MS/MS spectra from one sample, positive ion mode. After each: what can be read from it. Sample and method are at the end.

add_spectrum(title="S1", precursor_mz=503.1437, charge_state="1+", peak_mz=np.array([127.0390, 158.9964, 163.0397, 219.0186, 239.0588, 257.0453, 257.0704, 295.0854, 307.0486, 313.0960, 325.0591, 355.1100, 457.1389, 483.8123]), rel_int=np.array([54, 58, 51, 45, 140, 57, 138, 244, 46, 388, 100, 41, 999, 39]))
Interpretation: Neutral losses: CH2O2 to 457.1389. Ranked ion formulas (unconfirmed): C20H28N2O11P+ 0.19; C19H27N4O10S+ 0.13. RT = 218 s

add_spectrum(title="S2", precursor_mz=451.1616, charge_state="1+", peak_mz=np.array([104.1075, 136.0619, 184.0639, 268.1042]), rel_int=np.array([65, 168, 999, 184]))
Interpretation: Small ions: 136.0619 C5H6N5+, 104.1075 C5H14NO+. RT = 114 s

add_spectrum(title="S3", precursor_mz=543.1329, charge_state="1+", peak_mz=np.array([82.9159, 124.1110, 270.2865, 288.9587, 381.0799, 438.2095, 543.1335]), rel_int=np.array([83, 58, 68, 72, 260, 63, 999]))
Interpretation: Neutral losses: C6H10O5 to 381.0799. C21H28NaO15+; most likely C21H28O15 as [M+Na]+. No structure assigned. A better scan would help confirm this. RT = 110 s

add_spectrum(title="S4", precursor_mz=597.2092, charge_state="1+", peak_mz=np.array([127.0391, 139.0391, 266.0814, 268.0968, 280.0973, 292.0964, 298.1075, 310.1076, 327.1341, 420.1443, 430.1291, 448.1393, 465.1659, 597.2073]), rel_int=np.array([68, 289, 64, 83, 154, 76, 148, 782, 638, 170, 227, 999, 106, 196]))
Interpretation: Neutral losses: C5H8O4 to 465.1659. Small ions: 139.0391 C7H7O3+, 127.0391 C6H7O3+. RT = 115 s

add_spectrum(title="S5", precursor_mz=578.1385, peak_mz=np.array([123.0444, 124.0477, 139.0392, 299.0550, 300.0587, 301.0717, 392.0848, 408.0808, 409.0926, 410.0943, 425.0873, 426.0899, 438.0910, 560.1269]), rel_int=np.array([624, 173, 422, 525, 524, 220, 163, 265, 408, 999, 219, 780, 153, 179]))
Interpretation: Neutral losses: H2O to 560.1269. Small ions: 139.0392 C7H7O3+, 123.0444 C7H7O2+. Ranked ion formulas (unconfirmed): C26H25N3NaO11+ 0.10. RT = 173 s

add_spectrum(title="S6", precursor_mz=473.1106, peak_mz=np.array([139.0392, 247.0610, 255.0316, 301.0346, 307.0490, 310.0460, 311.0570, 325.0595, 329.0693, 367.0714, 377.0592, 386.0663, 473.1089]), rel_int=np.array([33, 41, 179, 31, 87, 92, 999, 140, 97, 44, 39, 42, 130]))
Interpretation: Neutral losses: C6H10O5 to 311.0570. Ion formula probably C23H21O11+. May be an in-source fragment. RT = 218 s

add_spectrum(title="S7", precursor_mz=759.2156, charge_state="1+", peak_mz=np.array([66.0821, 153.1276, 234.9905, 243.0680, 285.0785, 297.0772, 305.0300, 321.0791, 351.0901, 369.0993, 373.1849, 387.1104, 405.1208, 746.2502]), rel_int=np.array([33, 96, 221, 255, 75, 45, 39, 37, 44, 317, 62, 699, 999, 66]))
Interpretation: Small ions: 153.1276 C10H17O+. Ranked ion formulas (unconfirmed): C33H43O18S+ 0.11. RT = 224 s

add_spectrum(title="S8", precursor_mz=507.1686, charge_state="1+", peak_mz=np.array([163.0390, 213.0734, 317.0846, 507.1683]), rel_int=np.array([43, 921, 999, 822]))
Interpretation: C19H32NaO14+; most likely C19H32O14 as [M+Na]+. No structure assigned. RT = 223 s

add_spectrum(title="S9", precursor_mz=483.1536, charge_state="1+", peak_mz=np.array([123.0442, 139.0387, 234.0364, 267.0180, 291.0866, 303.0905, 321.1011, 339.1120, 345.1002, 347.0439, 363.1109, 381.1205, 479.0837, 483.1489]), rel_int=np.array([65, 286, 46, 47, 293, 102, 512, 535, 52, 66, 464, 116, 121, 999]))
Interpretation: Neutral losses: C6H10O5 to 321.1011, C6H12O6 to 303.0905. Small ions: 123.0442 C7H7O2+. RT = 202 s

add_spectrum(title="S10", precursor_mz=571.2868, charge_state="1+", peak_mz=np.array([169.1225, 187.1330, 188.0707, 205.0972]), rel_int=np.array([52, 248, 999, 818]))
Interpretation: Ranked ion formulas (unconfirmed): C27H43N2O11+ 0.18. RT = 199 s

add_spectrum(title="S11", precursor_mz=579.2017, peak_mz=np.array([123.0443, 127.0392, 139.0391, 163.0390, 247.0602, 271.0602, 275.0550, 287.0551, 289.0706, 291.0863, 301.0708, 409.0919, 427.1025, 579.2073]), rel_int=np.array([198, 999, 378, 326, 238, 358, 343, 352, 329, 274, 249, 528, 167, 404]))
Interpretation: Ion formula probably C26H36NaO13+. RT = 210 s

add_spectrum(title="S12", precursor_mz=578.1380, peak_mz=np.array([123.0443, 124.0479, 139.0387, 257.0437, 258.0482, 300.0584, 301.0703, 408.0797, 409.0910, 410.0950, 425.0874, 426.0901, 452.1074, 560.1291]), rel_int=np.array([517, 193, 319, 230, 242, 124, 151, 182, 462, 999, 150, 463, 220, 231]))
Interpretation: Neutral losses: H2O to 560.1291. Small ions: 123.0443 C7H7O2+. Ranked ion formulas (unconfirmed): C26H25N3NaO11+ 0.10. RT = 212 s

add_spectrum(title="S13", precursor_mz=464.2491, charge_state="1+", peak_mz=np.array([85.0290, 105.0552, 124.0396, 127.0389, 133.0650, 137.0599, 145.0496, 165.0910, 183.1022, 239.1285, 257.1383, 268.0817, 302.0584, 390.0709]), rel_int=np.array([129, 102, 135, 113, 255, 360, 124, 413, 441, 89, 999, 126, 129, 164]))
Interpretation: Fragment formulas: 257.1383 C13H21O5+, 183.1022 C10H15O3+, 165.0910 C10H13O2+, 137.0599 C8H9O2+, 133.0650 C9H9O+, 85.0290 C4H5O2+. C21H38NO10+; most likely C21H34O10 as [M+NH4]+. No structure assigned. RT = 217 s

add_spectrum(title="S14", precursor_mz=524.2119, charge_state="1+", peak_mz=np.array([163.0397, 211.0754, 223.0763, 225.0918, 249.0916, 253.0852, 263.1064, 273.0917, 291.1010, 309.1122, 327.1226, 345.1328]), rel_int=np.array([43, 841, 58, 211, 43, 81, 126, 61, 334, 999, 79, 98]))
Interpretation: C25H34NO11+; most likely C25H30O11 as [M+NH4]+. No structure assigned. Some main peaks are unassigned, so the spectrum may be mixed. RT = 195 s

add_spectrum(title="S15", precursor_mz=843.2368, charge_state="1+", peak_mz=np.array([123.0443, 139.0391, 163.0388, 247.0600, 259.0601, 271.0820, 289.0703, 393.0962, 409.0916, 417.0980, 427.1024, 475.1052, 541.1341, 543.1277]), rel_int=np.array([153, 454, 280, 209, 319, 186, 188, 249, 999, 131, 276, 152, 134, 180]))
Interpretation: Ion formula probably C40H43O20+. RT = 116 s

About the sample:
Sample origin: Betula populifolia
Acquired on: Orbitrap Fusion
Study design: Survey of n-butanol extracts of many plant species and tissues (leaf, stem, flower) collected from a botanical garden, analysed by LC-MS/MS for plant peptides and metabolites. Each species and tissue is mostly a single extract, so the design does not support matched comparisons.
Material: stem
Setting: botanical garden, adult live plants
Title: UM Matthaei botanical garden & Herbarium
